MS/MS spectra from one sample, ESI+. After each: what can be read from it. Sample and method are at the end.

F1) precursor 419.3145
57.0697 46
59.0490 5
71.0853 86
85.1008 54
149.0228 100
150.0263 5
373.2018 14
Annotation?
Ranked ion formulas (unconfirmed): C26H43O4+, score 0.78. Under C26H43O4+: fragment formulas: 149.0228 C8H5O3+, 85.1008 C6H13+, 71.0853 C5H11+, 59.0490 C3H7O+, 57.0697 C4H9+. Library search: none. RT = 1775 s

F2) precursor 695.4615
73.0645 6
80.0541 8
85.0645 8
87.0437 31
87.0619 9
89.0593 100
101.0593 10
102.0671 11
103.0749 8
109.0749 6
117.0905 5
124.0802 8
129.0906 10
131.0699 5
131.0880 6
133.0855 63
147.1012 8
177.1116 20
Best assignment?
Ranked ion formulas (unconfirmed): C39H68O8P+, score 0.60. The first would be C39H67O8P as [M+H]+. Under C39H68O8P+: assigned ions: 147.1012 C7H15O3+, 131.0699 C6H11O3+, 129.0906 C7H13O2+, 117.0905 C6H13O2+, 103.0749 C5H11O2+, 101.0593 C5H9O2+, 87.0437 C4H7O2+, 85.0645 C5H9O+, 73.0645 C4H9O+. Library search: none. RT = 1775 s

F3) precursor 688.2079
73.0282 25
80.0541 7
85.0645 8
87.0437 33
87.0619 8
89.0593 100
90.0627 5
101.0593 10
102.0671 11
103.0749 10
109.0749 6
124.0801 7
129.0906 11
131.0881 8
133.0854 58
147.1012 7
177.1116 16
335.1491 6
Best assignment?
By mass alone: 147.1012 C7H15O3+, 129.0906 C7H13O2+, 103.0749 C5H11O2+, 101.0593 C5H9O2+, 89.0593 C4H9O2+, 87.0437 C4H7O2+, 85.0645 C5H9O+, 73.0282 C3H5O2+. No formula scored well. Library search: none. RT = 1775 s

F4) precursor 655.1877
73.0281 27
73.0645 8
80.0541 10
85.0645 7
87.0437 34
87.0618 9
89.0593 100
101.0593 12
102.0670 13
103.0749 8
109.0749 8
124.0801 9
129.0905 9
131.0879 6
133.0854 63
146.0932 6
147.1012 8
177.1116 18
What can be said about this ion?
By mass alone: 147.1012 C7H15O3+, 129.0905 C7H13O2+, 103.0749 C5H11O2+, 101.0593 C5H9O2+, 89.0593 C4H9O2+, 87.0437 C4H7O2+, 85.0645 C5H9O+, 73.0645 C4H9O+, 73.0281 C3H5O2+. No formula scored well. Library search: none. RT = 1775 s

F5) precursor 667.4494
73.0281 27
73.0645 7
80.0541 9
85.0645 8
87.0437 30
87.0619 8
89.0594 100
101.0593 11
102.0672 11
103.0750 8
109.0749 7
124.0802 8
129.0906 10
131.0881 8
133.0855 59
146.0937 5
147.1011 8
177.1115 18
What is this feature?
By mass alone: 147.1011 C7H15O3+, 129.0906 C7H13O2+, 103.0750 C5H11O2+, 101.0593 C5H9O2+, 89.0594 C4H9O2+, 87.0437 C4H7O2+, 85.0645 C5H9O+, 73.0645 C4H9O+, 73.0281 C3H5O2+. Ranked ion formulas (unconfirmed): C36H63N2O9+, score 0.12. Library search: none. RT = 1775 s

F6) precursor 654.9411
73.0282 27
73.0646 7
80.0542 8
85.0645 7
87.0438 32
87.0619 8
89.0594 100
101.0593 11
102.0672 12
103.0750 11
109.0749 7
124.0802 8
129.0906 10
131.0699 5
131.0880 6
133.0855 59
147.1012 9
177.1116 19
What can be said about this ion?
By mass alone: 147.1012 C7H15O3+, 129.0906 C7H13O2+, 103.0750 C5H11O2+, 101.0593 C5H9O2+, 89.0594 C4H9O2+, 87.0438 C4H7O2+, 85.0645 C5H9O+, 73.0646 C4H9O+, 73.0282 C3H5O2+. No formula scored well. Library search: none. RT = 1777 s

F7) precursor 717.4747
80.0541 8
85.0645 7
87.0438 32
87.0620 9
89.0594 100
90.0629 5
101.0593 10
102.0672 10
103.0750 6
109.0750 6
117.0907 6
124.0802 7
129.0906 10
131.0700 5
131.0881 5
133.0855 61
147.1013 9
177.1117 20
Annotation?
By mass alone: 147.1013 C7H15O3+, 129.0906 C7H13O2+, 117.0907 C6H13O2+, 103.0750 C5H11O2+, 101.0593 C5H9O2+, 89.0594 C4H9O2+, 87.0438 C4H7O2+, 85.0645 C5H9O+. Ranked ion formulas (unconfirmed): C38H69O12+, score 0.39; C37H66N4NaO8+, score 0.08. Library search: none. RT = 1777 s

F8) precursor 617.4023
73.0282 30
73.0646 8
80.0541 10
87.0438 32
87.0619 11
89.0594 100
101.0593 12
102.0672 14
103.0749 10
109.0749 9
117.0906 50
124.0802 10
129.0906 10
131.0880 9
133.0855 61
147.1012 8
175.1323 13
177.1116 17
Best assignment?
Ranked ion formulas (unconfirmed): C36H57O8+, score 0.65. The first would be C36H56O8 as [M+H]+. Under C36H57O8+: assigned ions: 175.1323 C9H19O3+, 147.1012 C7H15O3+, 129.0906 C7H13O2+, 117.0906 C6H13O2+, 103.0749 C5H11O2+, 101.0593 C5H9O2+, 87.0438 C4H7O2+, 73.0646 C4H9O+, 73.0282 C3H5O2+. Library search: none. RT = 1779 s

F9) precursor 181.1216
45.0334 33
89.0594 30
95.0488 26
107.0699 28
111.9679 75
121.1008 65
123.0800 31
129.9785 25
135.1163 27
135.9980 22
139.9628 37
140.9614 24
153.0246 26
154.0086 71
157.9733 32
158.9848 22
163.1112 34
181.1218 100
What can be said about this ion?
Ion C11H17O2+, likely [M+H]+ of C11H16O2; structure open. RT = 1779 s

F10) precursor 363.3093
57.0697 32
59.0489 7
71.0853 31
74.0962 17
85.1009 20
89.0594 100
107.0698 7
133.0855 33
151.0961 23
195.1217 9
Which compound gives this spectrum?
[M+H]+ of C20H42O5; a weak lead is 2-[2-[2-[2-(5-methylundecoxy)ethoxy]ethoxy]ethoxy]ethanol, CCCCCCC(C)CCCCOCCOCCOCCOCCO or something close to it. RT = 1779 s.
Peak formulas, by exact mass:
  195.1217: C8H19O5+
  151.0961: C6H15O4+
  107.0698: C4H11O3+
  85.1009: C6H13+
  71.0853: C5H11+
  59.0489: C3H7O+
  57.0697: C4H9+
Possible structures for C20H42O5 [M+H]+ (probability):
  3,6,9,12-Tetraoxatetracosan-1-ol, CCCCCCCCCCCCOCCOCCOCCOCCO: 0.30
  2-[2-[2-[2-(3-methylundecoxy)ethoxy]ethoxy]ethoxy]ethanol, CCCCCCCCC(C)CCOCCOCCOCCOCCO: 0.07
  2-[2-[2-[2-(5-methylundecoxy)ethoxy]ethoxy]ethoxy]ethanol, CCCCCCC(C)CCCCOCCOCCOCCOCCO: 0.06
  2-[2-[2-[2-(4-methylundecoxy)ethoxy]ethoxy]ethoxy]ethanol, CCCCCCCC(C)CCCOCCOCCOCCOCCO: 0.03
  other: 0.54

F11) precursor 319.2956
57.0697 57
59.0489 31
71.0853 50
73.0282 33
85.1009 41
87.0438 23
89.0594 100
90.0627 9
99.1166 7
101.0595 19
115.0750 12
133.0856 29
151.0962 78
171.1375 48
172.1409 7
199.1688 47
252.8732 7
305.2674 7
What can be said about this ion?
By mass alone: 115.0750 C6H11O2+, 101.0595 C5H9O2+, 99.1166 C7H15+, 89.0594 C4H9O2+, 87.0438 C4H7O2+, 85.1009 C6H13+, 73.0282 C3H5O2+, 71.0853 C5H11+, 59.0489 C3H7O+, 57.0697 C4H9+. No formula scored well. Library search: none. RT = 1780 s

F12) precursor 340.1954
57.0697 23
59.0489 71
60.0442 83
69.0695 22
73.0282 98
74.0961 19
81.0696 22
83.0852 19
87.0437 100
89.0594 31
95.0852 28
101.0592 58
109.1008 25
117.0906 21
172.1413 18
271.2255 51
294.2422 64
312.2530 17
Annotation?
Tentative composition C14H30NO8+. This spectrum alone may not be enough to confirm it. RT = 1781 s.
Peak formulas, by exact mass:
  117.0906: C6H13O2+
  109.1008: C8H13+
  101.0592: C5H9O2+
  95.0852: C7H11+
  89.0594: C4H9O2+
  87.0437: C4H7O2+
  83.0852: C6H11+
  81.0696: C6H9+
  73.0282: C3H5O2+
  69.0695: C5H9+
  59.0489: C3H7O+
  57.0697: C4H9+

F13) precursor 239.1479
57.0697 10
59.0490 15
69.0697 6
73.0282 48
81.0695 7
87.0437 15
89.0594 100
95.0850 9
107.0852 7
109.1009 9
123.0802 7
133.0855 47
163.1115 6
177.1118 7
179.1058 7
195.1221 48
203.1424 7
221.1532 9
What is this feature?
[M+H]+ of C10H22O6; a weak lead is pentaethylene glycol, OCCOCCOCCOCCOCCO or something close to it. Class: Organooxygen compounds. RT = 1782 s.
Peak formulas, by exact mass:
  195.1221: C8H19O5+ (C2H4O lost)
  177.1118: C8H17O4+ (C2H6O2 lost)
  123.0802: C8H11O+
  109.1009: C8H13+
  107.0852: C8H11+
  95.0850: C7H11+
  89.0594: C4H9O2+
  87.0437: C4H7O2+
  81.0695: C6H9+
  73.0282: C3H5O2+
  69.0697: C5H9+
  59.0490: C3H7O+
  57.0697: C4H9+
Possible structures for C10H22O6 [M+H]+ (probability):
  pentaethylene glycol, OCCOCCOCCOCCOCCO: 0.42
  other: 0.58

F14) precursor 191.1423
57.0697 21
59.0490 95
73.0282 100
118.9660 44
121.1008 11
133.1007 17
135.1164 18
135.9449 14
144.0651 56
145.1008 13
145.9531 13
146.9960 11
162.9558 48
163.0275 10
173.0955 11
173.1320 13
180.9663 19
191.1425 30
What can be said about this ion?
Tentative composition C13H19O+. Some main peaks are unassigned, so the spectrum may be mixed. RT = 1782 s

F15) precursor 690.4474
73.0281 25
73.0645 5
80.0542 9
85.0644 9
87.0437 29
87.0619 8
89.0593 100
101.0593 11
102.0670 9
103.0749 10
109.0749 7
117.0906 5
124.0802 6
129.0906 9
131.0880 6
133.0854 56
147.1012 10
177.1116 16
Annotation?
By mass alone: 147.1012 C7H15O3+, 129.0906 C7H13O2+, 103.0749 C5H11O2+, 101.0593 C5H9O2+, 89.0593 C4H9O2+, 87.0437 C4H7O2+, 85.0644 C5H9O+, 73.0645 C4H9O+, 73.0281 C3H5O2+. No formula scored well. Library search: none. RT = 1783 s

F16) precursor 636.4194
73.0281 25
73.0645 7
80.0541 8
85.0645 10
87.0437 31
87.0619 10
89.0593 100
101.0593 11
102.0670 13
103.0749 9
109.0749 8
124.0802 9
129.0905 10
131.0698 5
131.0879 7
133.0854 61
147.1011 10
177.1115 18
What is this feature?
Tentative composition C32H63NO9P+. This spectrum alone may not be enough to confirm it. RT = 1783 s.
Peak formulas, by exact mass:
  147.1011: C7H15O3+
  131.0698: C6H11O3+
  129.0905: C7H13O2+
  103.0749: C5H11O2+
  101.0593: C5H9O2+
  87.0437: C4H7O2+
  85.0645: C5H9O+
  73.0645: C4H9O+
  73.0281: C3H5O2+

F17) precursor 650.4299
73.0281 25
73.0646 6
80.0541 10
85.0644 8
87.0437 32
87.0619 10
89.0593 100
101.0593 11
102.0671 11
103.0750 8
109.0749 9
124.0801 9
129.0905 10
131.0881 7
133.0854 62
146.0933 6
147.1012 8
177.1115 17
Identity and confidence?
Tentative composition C29H64NO14+. This spectrum alone may not be enough to confirm it. RT = 1783 s.
Peak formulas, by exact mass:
  177.1115: C8H17O4+
  147.1012: C7H15O3+
  129.0905: C7H13O2+
  103.0750: C5H11O2+
  101.0593: C5H9O2+
  89.0593: C4H9O2+
  87.0437: C4H7O2+
  85.0644: C5H9O+
  73.0646: C4H9O+
  73.0281: C3H5O2+
Possible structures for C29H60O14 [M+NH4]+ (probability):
  CCOCCOCCOCCOCCOCCOCCOCCOCCOCCOCCOCCOCCOCCOC: 0.12
  other: 0.88

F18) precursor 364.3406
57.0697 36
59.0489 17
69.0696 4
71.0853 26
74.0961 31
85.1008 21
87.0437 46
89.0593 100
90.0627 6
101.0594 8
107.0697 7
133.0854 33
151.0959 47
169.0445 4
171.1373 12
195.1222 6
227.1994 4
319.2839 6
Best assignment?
Tentative composition C20H46NO4+. RT = 1784 s.
Peak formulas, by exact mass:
  319.2839: C18H39O4+ (C2H7N lost)
  171.1373: C10H19O2+
  151.0959: C6H15O4+
  107.0697: C4H11O3+
  101.0594: C5H9O2+
  87.0437: C4H7O2+
  85.1008: C6H13+
  71.0853: C5H11+
  69.0696: C5H9+
  59.0489: C3H7O+
  57.0697: C4H9+

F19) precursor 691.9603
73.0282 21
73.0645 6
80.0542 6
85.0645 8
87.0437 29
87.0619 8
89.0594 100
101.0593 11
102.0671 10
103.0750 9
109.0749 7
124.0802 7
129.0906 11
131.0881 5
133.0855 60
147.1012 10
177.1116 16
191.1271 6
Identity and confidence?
By mass alone: 147.1012 C7H15O3+, 129.0906 C7H13O2+, 103.0750 C5H11O2+, 101.0593 C5H9O2+, 89.0594 C4H9O2+, 87.0437 C4H7O2+, 85.0645 C5H9O+, 73.0645 C4H9O+, 73.0282 C3H5O2+. No formula scored well. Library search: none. RT = 1784 s

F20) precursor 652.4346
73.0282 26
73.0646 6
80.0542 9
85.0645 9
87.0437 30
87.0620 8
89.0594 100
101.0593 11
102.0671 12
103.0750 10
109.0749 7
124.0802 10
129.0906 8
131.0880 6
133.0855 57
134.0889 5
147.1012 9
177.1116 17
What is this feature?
By mass alone: 147.1012 C7H15O3+, 129.0906 C7H13O2+, 103.0750 C5H11O2+, 101.0593 C5H9O2+, 89.0594 C4H9O2+, 87.0437 C4H7O2+, 85.0645 C5H9O+, 73.0646 C4H9O+, 73.0282 C3H5O2+. No formula scored well. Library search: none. RT = 1785 s

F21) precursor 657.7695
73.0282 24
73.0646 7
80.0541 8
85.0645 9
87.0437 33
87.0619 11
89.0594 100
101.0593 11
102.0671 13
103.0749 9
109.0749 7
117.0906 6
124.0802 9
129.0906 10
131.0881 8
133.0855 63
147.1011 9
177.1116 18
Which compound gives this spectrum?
By mass alone: 147.1011 C7H15O3+, 129.0906 C7H13O2+, 117.0906 C6H13O2+, 103.0749 C5H11O2+, 101.0593 C5H9O2+, 89.0594 C4H9O2+, 87.0437 C4H7O2+, 85.0645 C5H9O+, 73.0646 C4H9O+, 73.0282 C3H5O2+. No formula scored well. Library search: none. RT = 1785 s

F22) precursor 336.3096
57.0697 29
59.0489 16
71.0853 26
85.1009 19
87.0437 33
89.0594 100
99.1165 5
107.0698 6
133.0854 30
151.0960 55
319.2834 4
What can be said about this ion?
[M+NH4]+ of C18H38O4; a weak lead is Triethylene Glycol Monododecyl Ether, CCCCCCCCCCCCOCCOCCOCCO or something close to it. Class: Organooxygen compounds. RT = 1786 s.
Peak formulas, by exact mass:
  319.2834: C18H39O4+ (NH3 lost)
  151.0960: C6H15O4+
  107.0698: C4H11O3+
  99.1165: C7H15+
  87.0437: C4H7O2+
  85.1009: C6H13+
  71.0853: C5H11+
  59.0489: C3H7O+
  57.0697: C4H9+
Possible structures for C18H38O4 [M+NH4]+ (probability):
  Triethylene Glycol Monododecyl Ether, CCCCCCCCCCCCOCCOCCOCCO: 0.50
  other: 0.50

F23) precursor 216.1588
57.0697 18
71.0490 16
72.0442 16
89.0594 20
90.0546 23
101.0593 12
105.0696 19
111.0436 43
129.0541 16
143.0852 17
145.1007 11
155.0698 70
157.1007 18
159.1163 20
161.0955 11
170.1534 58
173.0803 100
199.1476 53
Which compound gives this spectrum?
Ion C11H22NO3+, likely [M+H]+ of C11H21NO3; structure open. Some main peaks are unassigned, so the spectrum may be mixed. RT = 1787 s

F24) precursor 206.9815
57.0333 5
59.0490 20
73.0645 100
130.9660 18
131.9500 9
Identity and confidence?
No formula scored well. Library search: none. RT = 1788 s

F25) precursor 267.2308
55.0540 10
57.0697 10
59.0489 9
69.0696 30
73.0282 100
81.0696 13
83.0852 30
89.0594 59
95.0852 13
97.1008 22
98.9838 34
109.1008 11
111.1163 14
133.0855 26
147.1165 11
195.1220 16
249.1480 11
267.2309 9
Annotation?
Ion C17H31O2+, likely [M+H]+ of C17H30O2; structure open. RT = 1788 s.
Peak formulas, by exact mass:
  267.2309: precursor
  111.1163: C8H15+
  109.1008: C8H13+
  97.1008: C7H13+
  95.0852: C7H11+
  83.0852: C6H11+
  81.0696: C6H9+
  73.0282: C3H5O2+
  69.0696: C5H9+
  59.0489: C3H7O+
  57.0697: C4H9+
  55.0540: C4H7+

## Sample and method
Species: Archangium primigenium
Acquired on: Orbitrap Fusion
Sample: method: Orbitrap Fusion
Study: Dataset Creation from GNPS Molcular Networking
